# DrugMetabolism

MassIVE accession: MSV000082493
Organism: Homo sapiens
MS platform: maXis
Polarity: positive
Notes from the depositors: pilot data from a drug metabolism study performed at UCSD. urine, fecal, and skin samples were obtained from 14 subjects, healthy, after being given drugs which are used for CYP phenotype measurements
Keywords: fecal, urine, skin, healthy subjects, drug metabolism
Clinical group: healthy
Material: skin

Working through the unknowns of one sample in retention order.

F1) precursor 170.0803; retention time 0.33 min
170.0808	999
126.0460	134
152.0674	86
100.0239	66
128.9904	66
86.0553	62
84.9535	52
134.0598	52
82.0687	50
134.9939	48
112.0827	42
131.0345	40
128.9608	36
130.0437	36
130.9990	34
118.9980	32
Best ion formula, uncertain: C8H12NO3+. This scan alone may not settle the call.

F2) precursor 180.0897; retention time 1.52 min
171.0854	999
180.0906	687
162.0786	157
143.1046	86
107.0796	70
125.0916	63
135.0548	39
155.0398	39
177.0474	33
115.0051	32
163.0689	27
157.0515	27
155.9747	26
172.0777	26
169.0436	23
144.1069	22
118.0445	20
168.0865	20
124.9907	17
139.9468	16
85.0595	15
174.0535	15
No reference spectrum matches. Formula: undetermined. Losses from the precursor: H2O to 162.0786. By mass alone: 107.0796 C3H11N2O2+.

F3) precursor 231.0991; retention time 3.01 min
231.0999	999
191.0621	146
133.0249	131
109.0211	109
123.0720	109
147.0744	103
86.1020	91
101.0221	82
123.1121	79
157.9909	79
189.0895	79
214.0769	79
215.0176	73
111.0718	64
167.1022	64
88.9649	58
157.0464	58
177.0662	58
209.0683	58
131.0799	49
Best ion formula, uncertain: C14H15O3+. This scan alone may not settle the call.

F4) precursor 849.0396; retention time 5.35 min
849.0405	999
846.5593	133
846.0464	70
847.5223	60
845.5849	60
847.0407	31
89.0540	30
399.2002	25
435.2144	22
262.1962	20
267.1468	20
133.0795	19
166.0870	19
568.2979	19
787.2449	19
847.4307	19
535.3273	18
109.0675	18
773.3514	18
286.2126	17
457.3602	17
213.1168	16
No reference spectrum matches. Formula: undetermined.

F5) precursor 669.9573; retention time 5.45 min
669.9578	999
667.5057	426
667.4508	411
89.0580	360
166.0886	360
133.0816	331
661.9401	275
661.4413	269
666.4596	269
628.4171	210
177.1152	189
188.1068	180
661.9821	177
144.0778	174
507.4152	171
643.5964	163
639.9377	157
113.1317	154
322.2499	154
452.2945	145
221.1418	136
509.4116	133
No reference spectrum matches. Formula: undetermined. By mass alone: 113.1317 C8H17+, 89.0580 C4H9O2+.

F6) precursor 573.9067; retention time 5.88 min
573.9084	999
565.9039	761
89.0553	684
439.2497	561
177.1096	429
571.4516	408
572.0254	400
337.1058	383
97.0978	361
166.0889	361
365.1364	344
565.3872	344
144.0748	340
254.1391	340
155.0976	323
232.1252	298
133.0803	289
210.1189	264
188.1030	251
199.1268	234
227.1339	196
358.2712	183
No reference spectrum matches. Formula: undetermined. By mass alone: 144.0748 C5H10N3O2+.

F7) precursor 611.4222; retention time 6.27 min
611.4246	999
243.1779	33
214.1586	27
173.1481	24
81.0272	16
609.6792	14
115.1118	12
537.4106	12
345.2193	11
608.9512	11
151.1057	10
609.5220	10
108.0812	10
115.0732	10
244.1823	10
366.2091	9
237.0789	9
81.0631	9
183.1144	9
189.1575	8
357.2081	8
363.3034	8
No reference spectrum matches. Formula: undetermined. By mass alone: 151.1057 C5H15N2O3+, 108.0812 C7H10N+.

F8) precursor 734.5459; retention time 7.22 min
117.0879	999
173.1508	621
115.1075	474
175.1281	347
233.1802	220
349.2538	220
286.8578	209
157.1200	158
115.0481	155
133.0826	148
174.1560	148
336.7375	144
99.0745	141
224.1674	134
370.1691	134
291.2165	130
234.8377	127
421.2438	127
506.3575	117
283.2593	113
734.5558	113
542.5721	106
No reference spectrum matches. Formula: undetermined. By mass alone: 115.0481 C4H7N2O2+.
